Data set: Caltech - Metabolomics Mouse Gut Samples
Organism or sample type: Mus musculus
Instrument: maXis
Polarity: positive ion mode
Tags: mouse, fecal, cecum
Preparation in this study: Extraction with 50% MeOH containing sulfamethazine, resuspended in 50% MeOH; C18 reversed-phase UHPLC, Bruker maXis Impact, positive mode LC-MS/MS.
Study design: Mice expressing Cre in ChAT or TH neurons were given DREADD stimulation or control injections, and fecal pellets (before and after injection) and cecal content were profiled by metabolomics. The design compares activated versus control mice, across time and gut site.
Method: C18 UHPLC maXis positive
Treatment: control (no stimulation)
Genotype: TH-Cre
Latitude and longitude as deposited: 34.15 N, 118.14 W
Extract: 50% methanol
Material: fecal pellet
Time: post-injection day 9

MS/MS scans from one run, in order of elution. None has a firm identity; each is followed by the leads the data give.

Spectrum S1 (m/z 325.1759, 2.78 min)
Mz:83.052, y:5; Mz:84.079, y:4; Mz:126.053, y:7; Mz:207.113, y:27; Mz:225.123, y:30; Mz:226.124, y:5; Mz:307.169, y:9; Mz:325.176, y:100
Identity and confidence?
C16H25N2O5+; most likely C16H24N2O5 as [M+H]+. No structure assigned. A better scan would help confirm this. (p = 0.73).
Annotated peaks: 325.176 C16H25N2O5+ precursor; 225.123 C11H17N2O3+; 207.113 C11H15N2O2+
Ranked candidates for C16H24N2O5 [M+H]+: 0.09 Z-DAP(BOC)-OL, CC(C)(C)OC(=O)NCC(CO)NC(=O)OCc1ccccc1; 0.06 CC(C)(C)OC(=O)NC(CO)CNC(=O)OCc1ccccc1; 0.85 not listed

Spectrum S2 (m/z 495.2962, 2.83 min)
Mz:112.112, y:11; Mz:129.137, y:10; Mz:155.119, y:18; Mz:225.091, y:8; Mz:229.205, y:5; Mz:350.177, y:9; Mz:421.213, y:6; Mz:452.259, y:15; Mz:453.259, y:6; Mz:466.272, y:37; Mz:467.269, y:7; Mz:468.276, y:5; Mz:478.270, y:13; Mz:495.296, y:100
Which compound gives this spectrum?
C28H39N4O4+; most likely C28H38N4O4 as [M+H]+. No structure assigned.

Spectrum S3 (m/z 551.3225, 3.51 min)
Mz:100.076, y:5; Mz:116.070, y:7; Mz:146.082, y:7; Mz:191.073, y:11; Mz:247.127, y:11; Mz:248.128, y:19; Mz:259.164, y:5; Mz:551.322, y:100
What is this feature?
Ion formula probably C31H43N4O5+. A better scan would help confirm this. (p = 0.80).
Annotated peaks: 551.322 C31H43N4O5+ precursor; 248.128 C14H18NO3+; 191.073 C14H9N+•; 116.070 C5H10NO2+; 100.076 C5H10NO+

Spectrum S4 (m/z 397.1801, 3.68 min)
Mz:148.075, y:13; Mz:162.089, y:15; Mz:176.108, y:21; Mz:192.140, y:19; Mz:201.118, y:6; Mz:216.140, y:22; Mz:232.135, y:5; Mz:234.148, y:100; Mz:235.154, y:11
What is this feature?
Ion formula probably C19H29N2O5S+. Class: Carboxylic acids and derivatives. (p = 0.81).
Annotated peaks: 234.148 C14H20NO2+; 148.075 C9H10NO+

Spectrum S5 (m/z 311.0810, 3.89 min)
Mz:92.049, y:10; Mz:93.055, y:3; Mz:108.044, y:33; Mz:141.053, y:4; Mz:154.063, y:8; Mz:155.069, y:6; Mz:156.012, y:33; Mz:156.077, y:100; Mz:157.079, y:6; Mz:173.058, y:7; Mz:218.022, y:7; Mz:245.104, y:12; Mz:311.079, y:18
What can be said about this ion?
[M+H]+ of C12H14N4O4S, probably Sulfadimethoxine, COc1cc(NS(=O)(=O)c2ccc(N)cc2)nc(OC)n1. Class: Benzene and substituted derivatives. (p = 0.79).
Annotated peaks: 311.079 C12H15N4O4S+ precursor; 218.022 C6H8N3O4S+ (piece *S(=O)(=O)Nc1cc(OC)nc(OC)n1); 156.077 C6H10N3O2+ (piece *Nc1cc(OC)nc(OC)n1); 156.012 C6H6NO2S+ (piece *S(=O)(=O)c1ccc(N)cc1); 155.069 C8H11O3+; 108.044 C6H6NO+; 92.049 C6H6N+ (piece *c1ccc(N)cc1)
Ranked candidates for C12H14N4O4S [M+H]+: 0.79 Sulfadimethoxine, COc1cc(NS(=O)(=O)c2ccc(N)cc2)nc(OC)n1; 0.09 sulphamoprine, COc1cc(OC)nc(NS(=O)(=O)c2ccc(N)cc2)n1; 0.05 Sulfadoxine, COc1ncnc(NS(=O)(=O)c2ccc(N)cc2)c1OC; 0.07 not listed

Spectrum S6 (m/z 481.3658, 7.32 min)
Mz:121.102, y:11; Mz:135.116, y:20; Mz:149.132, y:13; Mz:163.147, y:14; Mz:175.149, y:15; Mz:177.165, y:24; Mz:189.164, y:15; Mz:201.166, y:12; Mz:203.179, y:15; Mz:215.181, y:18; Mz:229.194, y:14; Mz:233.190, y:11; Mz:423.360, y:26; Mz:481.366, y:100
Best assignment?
C30H50NaO3+; most likely C30H50O3 as [M+Na]+. No structure assigned. (p = 0.83).
Annotated peaks: 481.366 C30H50NaO3+ precursor; 423.360 C28H48NaO+; 233.190 C16H25O+; 203.179 C15H23+; 189.164 C14H21+; 175.149 C13H19+; 163.147 C12H19+; 149.132 C11H17+; 135.116 C10H15+; 121.102 C9H13+

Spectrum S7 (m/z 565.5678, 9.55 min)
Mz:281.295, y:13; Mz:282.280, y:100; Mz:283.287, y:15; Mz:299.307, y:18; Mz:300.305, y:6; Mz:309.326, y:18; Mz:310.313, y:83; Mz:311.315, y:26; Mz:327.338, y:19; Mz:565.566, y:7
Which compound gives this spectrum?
[M+H]+ of C36H72N2O2; probably N-[2-(hexadecanoylamino)ethyl]octadecanamide, CCCCCCCCCCCCCCCCCC(=O)NCCNC(=O)CCCCCCCCCCCCCCC or a near isomer. (p = 0.73).
Annotated peaks: 565.566 C36H73N2O2+ precursor; 327.338 C20H43N2O+; 309.326 C20H41N2+; 282.280 C18H36NO+; 281.295 C18H37N2+
Ranked candidates for C36H72N2O2 [M+H]+: 0.73 N-[2-(hexadecanoylamino)ethyl]octadecanamide, CCCCCCCCCCCCCCCCCC(=O)NCCNC(=O)CCCCCCCCCCCCCCC; 0.27 not listed

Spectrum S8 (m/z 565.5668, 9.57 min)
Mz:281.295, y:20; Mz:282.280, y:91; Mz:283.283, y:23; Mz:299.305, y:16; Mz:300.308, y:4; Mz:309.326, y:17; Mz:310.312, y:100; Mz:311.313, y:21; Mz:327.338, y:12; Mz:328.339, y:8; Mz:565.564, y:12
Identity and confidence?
Composition C36H73N2O2+; not identified further.
